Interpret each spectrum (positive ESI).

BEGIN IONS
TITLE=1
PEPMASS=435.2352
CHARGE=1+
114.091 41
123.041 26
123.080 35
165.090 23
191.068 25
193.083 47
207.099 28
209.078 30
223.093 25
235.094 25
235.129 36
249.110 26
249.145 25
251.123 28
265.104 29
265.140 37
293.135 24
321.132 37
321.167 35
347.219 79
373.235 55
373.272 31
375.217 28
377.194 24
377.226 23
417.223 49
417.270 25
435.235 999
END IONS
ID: Neutral losses: H2O to 417.223. Small ions: 123.080 C8H11O+, 114.091 C6H12NO+. No formula scored well. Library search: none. RT = 8.0 min

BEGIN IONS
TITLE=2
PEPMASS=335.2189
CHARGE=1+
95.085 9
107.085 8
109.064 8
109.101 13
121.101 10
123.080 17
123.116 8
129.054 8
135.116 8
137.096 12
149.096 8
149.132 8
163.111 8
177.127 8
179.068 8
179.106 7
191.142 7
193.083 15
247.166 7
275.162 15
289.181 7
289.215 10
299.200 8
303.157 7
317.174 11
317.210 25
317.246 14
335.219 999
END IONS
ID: Best ion formula, uncertain: C18H32NaO4+. RT = 8.3 min.
Assigned peaks: 95.085 C7H11+; 107.085 C8H11+; 109.064 C7H9O+; 109.101 C8H13+; 121.101 C9H13+; 123.080 C8H11O+; 123.116 C9H15+; 129.054 C6H9O3+; 135.116 C10H15+; 137.096 C9H13O+; 149.096 C10H13O+; 149.132 C11H17+; 163.111 C11H15O+; 177.127 C12H17O+; 179.068 C8H12NaO3+; 179.106 C11H15O2+; 191.142 C13H19O+; 193.083 C9H14NaO3+; 247.166 C14H24NaO2+ loss of C4H8O2; 335.219 C18H32NaO4+ precursor

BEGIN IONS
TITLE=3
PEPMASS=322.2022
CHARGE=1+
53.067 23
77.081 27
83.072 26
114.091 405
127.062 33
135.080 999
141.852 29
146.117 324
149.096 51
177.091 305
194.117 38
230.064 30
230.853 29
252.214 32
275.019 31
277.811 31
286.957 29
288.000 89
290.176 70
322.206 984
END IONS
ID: Small ions: 149.096 C10H13O+, 146.117 C7H16NO2+, 135.080 C9H11O+, 114.091 C6H12NO+. No formula scored well. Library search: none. RT = 8.3 min

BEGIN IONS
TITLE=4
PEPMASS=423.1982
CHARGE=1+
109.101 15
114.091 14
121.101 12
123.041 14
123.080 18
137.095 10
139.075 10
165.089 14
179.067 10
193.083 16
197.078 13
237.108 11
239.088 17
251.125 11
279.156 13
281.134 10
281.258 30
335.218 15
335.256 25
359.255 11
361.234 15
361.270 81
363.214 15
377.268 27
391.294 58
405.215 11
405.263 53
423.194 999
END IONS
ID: Small ions: 137.095 C9H13O+, 123.080 C8H11O+, 121.101 C9H13+, 109.101 C8H13+. No formula scored well. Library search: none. RT = 8.5 min

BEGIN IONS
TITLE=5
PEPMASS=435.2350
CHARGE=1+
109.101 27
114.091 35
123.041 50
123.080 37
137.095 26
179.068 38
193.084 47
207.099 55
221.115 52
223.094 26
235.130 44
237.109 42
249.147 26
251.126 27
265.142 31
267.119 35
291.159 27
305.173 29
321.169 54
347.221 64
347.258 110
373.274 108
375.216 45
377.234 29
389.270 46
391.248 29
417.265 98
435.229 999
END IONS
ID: Small ions: 137.095 C9H13O+, 123.080 C8H11O+, 114.091 C6H12NO+, 109.101 C8H13+. No formula scored well. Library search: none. RT = 8.5 min

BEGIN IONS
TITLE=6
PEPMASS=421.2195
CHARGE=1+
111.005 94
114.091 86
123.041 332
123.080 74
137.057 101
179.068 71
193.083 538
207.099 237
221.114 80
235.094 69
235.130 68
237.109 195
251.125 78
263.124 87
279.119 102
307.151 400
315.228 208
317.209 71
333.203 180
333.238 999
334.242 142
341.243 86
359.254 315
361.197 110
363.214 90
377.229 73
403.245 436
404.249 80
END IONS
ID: Neutral losses: C2H4O2 to 361.197. Small ions: 123.080 C8H11O+, 114.091 C6H12NO+. No formula scored well. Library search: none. RT = 8.5 min

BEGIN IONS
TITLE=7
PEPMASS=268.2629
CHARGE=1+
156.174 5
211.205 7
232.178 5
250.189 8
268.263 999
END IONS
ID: Best ion formula, uncertain: C17H34NO+. RT = 8.5 min

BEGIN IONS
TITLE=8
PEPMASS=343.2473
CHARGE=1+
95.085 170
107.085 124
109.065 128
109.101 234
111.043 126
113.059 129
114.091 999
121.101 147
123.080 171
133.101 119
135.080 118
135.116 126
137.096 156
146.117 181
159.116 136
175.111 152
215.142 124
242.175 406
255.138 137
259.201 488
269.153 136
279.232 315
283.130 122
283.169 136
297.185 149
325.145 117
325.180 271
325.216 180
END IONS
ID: The ion is C19H35O5+. This scan alone may not settle the call. RT = 8.6 min

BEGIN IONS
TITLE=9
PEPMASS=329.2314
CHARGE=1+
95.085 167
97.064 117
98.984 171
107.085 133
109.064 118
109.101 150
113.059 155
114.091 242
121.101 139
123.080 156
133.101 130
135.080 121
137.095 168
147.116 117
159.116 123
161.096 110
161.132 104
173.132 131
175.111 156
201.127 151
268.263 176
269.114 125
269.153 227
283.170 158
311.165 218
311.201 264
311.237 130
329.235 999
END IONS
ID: Best ion formula, uncertain: C18H33O5+. Another ion of the same compound would help confirm this. RT = 8.6 min.
Assigned peaks: 95.085 C7H11+; 97.064 C6H9O+; 107.085 C8H11+; 109.064 C7H9O+; 109.101 C8H13+; 113.059 C6H9O2+; 121.101 C9H13+; 123.080 C8H11O+; 133.101 C10H13+; 135.080 C9H11O+; 137.095 C9H13O+; 147.116 C11H15+; 159.116 C12H15+; 161.096 C11H13O+; 161.132 C12H17+; 173.132 C13H17+; 175.111 C12H15O+

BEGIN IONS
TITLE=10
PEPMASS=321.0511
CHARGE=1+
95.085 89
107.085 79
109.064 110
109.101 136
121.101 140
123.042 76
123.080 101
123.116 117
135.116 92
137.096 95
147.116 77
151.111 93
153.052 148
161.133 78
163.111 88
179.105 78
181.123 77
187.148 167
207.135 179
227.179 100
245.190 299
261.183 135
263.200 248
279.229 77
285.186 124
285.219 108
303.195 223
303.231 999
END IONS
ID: Small ions: 123.080 C8H11O+, 109.101 C8H13+, 109.064 C7H9O+, 107.085 C8H11+, 95.085 C7H11+. No formula scored well. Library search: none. RT = 8.7 min

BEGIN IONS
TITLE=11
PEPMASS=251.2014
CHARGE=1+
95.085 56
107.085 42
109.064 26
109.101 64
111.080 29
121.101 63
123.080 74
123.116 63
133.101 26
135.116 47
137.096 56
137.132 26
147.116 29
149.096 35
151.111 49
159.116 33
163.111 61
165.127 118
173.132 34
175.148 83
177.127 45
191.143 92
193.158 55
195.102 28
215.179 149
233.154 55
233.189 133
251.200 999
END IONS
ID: Ion C16H27O2+, likely [M+H]+ of C16H26O2; structure open. RT = 8.7 min.
Assigned peaks: 95.085 C7H11+; 107.085 C8H11+; 109.064 C7H9O+; 109.101 C8H13+; 111.080 C7H11O+; 121.101 C9H13+; 123.080 C8H11O+; 123.116 C9H15+; 133.101 C10H13+; 135.116 C10H15+; 137.096 C9H13O+; 137.132 C10H17+; 147.116 C11H15+; 149.096 C10H13O+; 151.111 C10H15O+; 163.111 C11H15O+ loss of C5H12O; 165.127 C11H17O+ loss of C5H10O; 173.132 C13H17+ loss of C3H10O2; 175.148 C13H19+ loss of C3H8O2; 177.127 C12H17O+ loss of C4H10O; 191.143 C13H19O+ loss of C3H8O; 193.158 C13H21O+ loss of C3H6O; 215.179 C16H23+ loss of 2 H2O; 233.189 C16H25O+ loss of H2O; 251.200 C16H27O2+ precursor

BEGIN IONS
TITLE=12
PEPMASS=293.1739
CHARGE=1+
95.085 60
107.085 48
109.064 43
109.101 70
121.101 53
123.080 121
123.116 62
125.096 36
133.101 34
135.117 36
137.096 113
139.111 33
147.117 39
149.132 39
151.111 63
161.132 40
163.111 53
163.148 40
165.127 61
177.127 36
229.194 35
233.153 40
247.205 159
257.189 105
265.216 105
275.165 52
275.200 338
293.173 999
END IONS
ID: Best ion formula, uncertain: C17H25O4+. RT = 8.7 min.
Assigned peaks: 95.085 C7H11+; 107.085 C8H11+; 109.064 C7H9O+; 109.101 C8H13+; 121.101 C9H13+; 123.080 C8H11O+; 123.116 C9H15+; 125.096 C8H13O+; 133.101 C10H13+; 135.117 C10H15+; 137.096 C9H13O+; 139.111 C9H15O+; 147.117 C11H15+; 149.132 C11H17+; 151.111 C10H15O+; 161.132 C12H17+; 163.111 C11H15O+; 163.148 C12H19+; 165.127 C11H17O+; 177.127 C12H17O+; 233.153 C15H21O2+ loss of C2H4O2; 293.173 C17H25O4+ precursor

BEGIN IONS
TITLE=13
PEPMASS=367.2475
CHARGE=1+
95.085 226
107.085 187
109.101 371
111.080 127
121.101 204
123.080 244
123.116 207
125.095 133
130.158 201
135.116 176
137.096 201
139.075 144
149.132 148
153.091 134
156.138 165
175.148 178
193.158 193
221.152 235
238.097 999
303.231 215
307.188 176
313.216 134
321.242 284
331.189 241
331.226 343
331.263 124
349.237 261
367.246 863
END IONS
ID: Ion C21H35O5+, likely [M+H]+ of C21H34O5; structure open. RT = 8.8 min.
Assigned peaks: 95.085 C7H11+; 107.085 C8H11+; 109.101 C8H13+; 111.080 C7H11O+; 121.101 C9H13+; 123.080 C8H11O+; 123.116 C9H15+; 125.095 C8H13O+; 135.116 C10H15+; 137.096 C9H13O+; 139.075 C8H11O2+; 149.132 C11H17+; 153.091 C9H13O2+; 175.148 C13H19+; 193.158 C13H21O+; 221.152 C14H21O2+; 303.231 C20H31O2+ loss of CH2O2 + H2O; 307.188 C18H27O4+ loss of C3H8O; 313.216 C21H29O2+ loss of 3 H2O; 321.242 C20H33O3+ loss of CH2O2; 331.226 C21H31O3+ loss of 2 H2O; 349.237 C21H33O4+ loss of H2O; 367.246 C21H35O5+ precursor

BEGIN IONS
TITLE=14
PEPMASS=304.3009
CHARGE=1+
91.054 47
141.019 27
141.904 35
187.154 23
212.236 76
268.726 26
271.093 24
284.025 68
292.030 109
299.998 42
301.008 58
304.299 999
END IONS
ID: Ion C21H38N+, likely [M]+ of C21H38N; structure open. RT = 8.8 min

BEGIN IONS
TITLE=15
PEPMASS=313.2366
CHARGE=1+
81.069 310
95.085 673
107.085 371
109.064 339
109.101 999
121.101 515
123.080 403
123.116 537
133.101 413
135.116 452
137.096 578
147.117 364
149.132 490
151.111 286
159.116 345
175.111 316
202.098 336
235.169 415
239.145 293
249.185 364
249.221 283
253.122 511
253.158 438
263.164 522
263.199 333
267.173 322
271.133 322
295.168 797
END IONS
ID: Ion C18H33O4+, likely [M+H]+ of C18H32O4; structure open. RT = 9.0 min.
Assigned peaks: 81.069 C6H9+; 95.085 C7H11+; 107.085 C8H11+; 109.064 C7H9O+; 109.101 C8H13+; 121.101 C9H13+; 123.080 C8H11O+; 123.116 C9H15+; 133.101 C10H13+; 135.116 C10H15+; 137.096 C9H13O+; 147.117 C11H15+; 149.132 C11H17+; 151.111 C10H15O+; 159.116 C12H15+; 235.169 C15H23O2+ loss of C3H10O2; 249.221 C17H29O+ loss of CH2O2 + H2O; 263.199 C17H27O2+ loss of CH6O2

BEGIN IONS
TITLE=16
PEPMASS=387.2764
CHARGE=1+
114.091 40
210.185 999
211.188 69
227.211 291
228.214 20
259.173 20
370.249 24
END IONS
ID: Candidate ion formulas, none certain: C20H40N2O3P+ (score 0.26, explains 70%). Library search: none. RT = 9.0 min

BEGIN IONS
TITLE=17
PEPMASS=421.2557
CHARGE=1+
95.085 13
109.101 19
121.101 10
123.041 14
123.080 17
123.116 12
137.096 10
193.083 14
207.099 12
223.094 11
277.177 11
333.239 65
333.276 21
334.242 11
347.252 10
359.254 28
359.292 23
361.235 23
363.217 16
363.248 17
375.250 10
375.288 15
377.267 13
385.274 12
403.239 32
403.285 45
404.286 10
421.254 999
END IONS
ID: Ion C22H38NaO6+, likely [M+Na]+ of C22H38O6; structure open. RT = 9.1 min.
Assigned peaks: 95.085 C7H11+; 109.101 C8H13+; 121.101 C9H13+; 123.041 C5H8NaO2+; 123.080 C8H11O+; 123.116 C9H15+; 137.096 C9H13O+; 193.083 C9H14NaO3+; 207.099 C10H16NaO3+; 277.177 C15H26NaO3+; 333.239 C19H34NaO3+ loss of C3H4O3; 333.276 C20H38NaO2+ loss of C2O4; 359.254 C21H36NaO3+ loss of CH2O3; 361.235 C20H34NaO4+ loss of C2H4O2; 363.248 C20H36NaO4+ loss of C2H2O2; 375.250 C21H36NaO4+ loss of CH2O2; 421.254 C22H38NaO6+ precursor

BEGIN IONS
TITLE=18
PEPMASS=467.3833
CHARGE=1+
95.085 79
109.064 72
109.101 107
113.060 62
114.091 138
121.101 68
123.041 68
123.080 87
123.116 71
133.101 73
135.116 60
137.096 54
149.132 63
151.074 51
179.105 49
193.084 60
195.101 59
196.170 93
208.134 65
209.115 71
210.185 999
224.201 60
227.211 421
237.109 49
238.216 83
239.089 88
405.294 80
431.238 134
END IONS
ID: The ion is C27H51N2O4+. This scan alone may not settle the call. RT = 9.2 min.
Assigned peaks: 95.085 C7H11+; 109.064 C7H9O+; 109.101 C8H13+; 113.060 C6H9O2+; 114.091 C6H12NO+; 121.101 C9H13+; 123.080 C8H11O+; 123.116 C9H15+; 133.101 C10H13+; 135.116 C10H15+; 137.096 C9H13O+; 149.132 C11H17+; 151.074 C9H11O2+; 179.105 C11H15O2+; 195.101 C11H15O3+; 196.170 C12H22NO+; 210.185 C13H24NO+; 224.201 C14H26NO+; 227.211 C13H27N2O+; 238.216 C15H28NO+

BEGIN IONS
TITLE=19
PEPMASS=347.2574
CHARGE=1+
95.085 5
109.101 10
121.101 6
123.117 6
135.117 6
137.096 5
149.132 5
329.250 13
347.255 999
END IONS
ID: Best ion formula, uncertain: C22H35O3+. RT = 9.3 min.
Assigned peaks: 95.085 C7H11+; 109.101 C8H13+; 121.101 C9H13+; 123.117 C9H15+; 135.117 C10H15+; 137.096 C9H13O+; 149.132 C11H17+; 347.255 C22H35O3+ precursor

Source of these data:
Source given for the study: environmental samples
Mass spectrometer: Q Exactive
Setting: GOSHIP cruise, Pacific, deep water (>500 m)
Material: deep seawater dissolved organic matter
Study: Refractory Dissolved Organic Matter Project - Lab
